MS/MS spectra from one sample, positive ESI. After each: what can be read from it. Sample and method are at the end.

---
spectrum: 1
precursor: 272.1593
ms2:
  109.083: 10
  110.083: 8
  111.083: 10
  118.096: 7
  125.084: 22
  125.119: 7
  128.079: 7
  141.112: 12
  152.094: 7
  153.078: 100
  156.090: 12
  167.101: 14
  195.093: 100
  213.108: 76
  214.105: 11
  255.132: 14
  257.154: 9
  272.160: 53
Neutral losses: NH3 to 255.132. Small ions: 118.096 C4H12N3O+. Formula: undetermined. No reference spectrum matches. Retention 1.7 min.

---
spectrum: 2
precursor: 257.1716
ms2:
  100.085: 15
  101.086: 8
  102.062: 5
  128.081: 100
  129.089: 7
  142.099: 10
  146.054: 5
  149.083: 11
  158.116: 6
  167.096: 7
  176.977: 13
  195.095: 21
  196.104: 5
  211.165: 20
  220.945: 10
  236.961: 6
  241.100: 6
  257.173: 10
Neutral losses: CH2O2 to 211.165. Formula: undetermined. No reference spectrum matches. Retention 4.2 min.

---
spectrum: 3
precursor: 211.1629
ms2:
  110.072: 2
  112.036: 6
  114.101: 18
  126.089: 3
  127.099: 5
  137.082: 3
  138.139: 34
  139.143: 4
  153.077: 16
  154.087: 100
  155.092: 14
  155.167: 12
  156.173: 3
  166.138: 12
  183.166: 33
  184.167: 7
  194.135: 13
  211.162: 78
Neutral losses: NH3 to 194.135, CO to 183.166. Small ions: 114.101 C5H12N3+. Formula: undetermined. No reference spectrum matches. Retention 9.1 min.

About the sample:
Species named by the depositors: Colostethus panamansis
Mass spectrometer: maXis
Sample: setting: dorsal skin; extract: ethyl acetate; medium: R2A broth
Study: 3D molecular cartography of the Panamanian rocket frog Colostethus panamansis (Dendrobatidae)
